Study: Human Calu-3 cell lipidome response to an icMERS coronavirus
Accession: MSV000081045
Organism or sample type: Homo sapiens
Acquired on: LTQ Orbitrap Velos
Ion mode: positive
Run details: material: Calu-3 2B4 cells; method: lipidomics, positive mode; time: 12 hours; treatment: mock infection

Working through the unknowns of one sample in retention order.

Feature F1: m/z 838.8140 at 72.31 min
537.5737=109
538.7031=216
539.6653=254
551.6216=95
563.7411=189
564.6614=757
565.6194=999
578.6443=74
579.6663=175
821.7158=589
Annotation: Ion formula probably C53H106NO5+. What was isolated is the M+2 isotope of that ion.

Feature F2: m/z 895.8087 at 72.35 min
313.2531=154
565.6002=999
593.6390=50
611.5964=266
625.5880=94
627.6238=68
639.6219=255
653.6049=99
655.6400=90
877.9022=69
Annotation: Ion formula C59H107O5+; adduct and structure open. This scan alone may not settle the call. Some main peaks are unassigned, so the spectrum may be mixed.

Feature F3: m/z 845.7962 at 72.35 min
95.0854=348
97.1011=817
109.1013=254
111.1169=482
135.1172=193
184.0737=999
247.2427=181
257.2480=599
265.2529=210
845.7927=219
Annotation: By mass alone: 135.1172 C10H15+, 111.1169 C8H15+, 109.1013 C8H13+, 97.1011 C7H13+, 95.0854 C7H11+. No formula scored well. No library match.

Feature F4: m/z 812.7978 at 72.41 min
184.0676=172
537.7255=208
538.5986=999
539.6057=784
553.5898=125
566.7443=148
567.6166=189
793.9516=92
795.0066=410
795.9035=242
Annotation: Ion formula probably C51H104NO5+. What was isolated is the M+2 isotope of that ion.

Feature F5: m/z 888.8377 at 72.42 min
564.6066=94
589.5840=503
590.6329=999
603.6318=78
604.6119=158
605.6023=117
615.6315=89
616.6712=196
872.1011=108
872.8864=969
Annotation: Ion formula probably C57H110NO5+. This scan alone may not settle the call.

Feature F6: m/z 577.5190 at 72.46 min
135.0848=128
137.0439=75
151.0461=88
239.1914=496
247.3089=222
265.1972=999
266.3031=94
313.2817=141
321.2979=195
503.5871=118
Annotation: Ion formula probably C37H69O4+. This scan alone may not settle the call.

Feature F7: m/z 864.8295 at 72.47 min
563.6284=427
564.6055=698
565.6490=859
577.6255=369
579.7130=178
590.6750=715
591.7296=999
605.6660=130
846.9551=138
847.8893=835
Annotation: Ion formula probably C55H108NO5+. What was isolated is the M+2 isotope of that ion.

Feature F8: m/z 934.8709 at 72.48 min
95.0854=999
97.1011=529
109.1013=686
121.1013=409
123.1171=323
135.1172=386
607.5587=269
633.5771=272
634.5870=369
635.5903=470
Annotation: Ion formula probably C59H114NO6+.

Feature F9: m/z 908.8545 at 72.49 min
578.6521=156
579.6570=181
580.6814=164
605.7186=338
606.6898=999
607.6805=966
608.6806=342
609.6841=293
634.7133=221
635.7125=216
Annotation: Ion formula probably C57H112NO6+. What was isolated is the M+2 isotope of that ion.

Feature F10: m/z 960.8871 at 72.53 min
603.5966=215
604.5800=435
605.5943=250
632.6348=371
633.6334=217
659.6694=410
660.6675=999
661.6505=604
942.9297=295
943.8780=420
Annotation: Ion formula C61H116NO6+; adduct and structure open. Likely class: Glycerolipids. What was isolated is the M+2 isotope of that ion.

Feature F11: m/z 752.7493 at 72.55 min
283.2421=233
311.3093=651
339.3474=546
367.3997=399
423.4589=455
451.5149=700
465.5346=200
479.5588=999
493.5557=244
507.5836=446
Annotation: Ion formula probably C48H98NO4+.

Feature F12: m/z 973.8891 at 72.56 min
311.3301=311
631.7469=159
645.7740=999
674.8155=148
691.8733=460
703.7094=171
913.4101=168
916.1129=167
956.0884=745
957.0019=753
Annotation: Ion formula probably C61H117N2O6+. Another ion of the same compound would help confirm this.

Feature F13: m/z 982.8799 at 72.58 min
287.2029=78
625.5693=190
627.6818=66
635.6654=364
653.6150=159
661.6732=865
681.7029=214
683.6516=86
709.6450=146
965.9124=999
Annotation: Ion formula probably C63H116NO6+.

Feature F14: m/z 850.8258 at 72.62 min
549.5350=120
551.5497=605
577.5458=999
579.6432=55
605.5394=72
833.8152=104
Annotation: Ion formula probably C54H108NO5+. This scan alone may not settle the call.
Peak formulas, by exact mass: 579.6432 C40H83O+

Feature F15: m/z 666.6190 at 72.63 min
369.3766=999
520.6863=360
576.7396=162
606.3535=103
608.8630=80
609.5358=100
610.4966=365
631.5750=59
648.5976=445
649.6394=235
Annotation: Ion formula probably C45H80NO2+. This scan alone may not settle the call.

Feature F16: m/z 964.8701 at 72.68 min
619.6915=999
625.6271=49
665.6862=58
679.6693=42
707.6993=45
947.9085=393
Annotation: Ion formula probably C63H114NO5+. This scan alone may not settle the call.

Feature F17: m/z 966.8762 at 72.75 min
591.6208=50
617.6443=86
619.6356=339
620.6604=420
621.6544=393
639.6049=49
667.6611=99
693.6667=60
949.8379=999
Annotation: Ion formula probably C63H114NO5+. What was isolated is the M+2 isotope of that ion.

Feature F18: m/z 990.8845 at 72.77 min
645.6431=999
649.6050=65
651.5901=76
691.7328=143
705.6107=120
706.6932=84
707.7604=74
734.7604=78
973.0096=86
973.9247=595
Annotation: Ion formula probably C65H116NO5+.
Peak formulas, by exact mass: 691.7328 C47H95O2+

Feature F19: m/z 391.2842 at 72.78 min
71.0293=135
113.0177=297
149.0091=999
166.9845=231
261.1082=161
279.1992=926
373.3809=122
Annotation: Ion formula probably C24H39O4+. This scan alone may not settle the call. Some main peaks are unassigned, so the spectrum may be mixed.

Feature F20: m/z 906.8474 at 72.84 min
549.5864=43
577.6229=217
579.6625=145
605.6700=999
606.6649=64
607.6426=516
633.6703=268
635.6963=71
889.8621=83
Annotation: Ion formula probably C57H112NO6+. This scan alone may not settle the call.

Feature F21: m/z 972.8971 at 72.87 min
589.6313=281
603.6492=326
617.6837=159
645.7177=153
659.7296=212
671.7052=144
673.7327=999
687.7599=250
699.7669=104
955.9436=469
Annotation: Ion formula probably C62H118NO6+.

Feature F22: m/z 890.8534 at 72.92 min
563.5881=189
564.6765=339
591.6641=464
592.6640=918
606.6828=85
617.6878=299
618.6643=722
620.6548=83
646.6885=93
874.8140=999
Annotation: Ion formula probably C57H112NO5+. This scan alone may not settle the call.

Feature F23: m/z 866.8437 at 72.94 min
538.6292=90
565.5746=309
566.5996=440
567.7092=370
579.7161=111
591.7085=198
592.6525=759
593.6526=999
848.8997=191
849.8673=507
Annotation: Ion formula probably C55H110NO5+. What was isolated is the M+2 isotope of that ion.

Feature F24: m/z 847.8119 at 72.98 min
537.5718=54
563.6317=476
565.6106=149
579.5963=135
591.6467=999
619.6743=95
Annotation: Ion formula probably C55H107O5+.
Peak formulas, by exact mass: 619.6743 C43H87O+; 591.6467 C41H83O+

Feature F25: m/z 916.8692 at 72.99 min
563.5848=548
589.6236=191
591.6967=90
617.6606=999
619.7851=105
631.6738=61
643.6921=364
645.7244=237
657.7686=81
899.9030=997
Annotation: Ion formula probably C59H114NO5+.

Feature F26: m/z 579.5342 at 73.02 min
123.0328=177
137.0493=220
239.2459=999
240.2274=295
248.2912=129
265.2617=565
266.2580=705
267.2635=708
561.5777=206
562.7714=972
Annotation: Ion formula C37H71O4+; adduct and structure open. This scan alone may not settle the call.

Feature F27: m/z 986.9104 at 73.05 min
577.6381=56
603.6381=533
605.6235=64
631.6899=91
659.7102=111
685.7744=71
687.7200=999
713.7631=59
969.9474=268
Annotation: Ion formula C63H120NO6+; adduct and structure open. This scan alone may not settle the call.

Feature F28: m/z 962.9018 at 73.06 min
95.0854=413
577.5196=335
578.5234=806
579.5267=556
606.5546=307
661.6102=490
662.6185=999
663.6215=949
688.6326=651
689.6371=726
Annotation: Ion formula probably C61H118NO6+. What was isolated is the M+2 isotope of that ion.

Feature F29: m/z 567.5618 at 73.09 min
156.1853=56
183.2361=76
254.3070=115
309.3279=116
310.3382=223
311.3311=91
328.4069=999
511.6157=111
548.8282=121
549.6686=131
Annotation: Ion formula probably C39H71N2+. This scan alone may not settle the call.

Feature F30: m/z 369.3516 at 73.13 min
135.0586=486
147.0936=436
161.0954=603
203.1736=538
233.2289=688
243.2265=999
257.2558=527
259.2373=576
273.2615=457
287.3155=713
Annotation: Ion formula probably C27H45+. This scan alone may not settle the call. Some main peaks are unassigned, so the spectrum may be mixed.
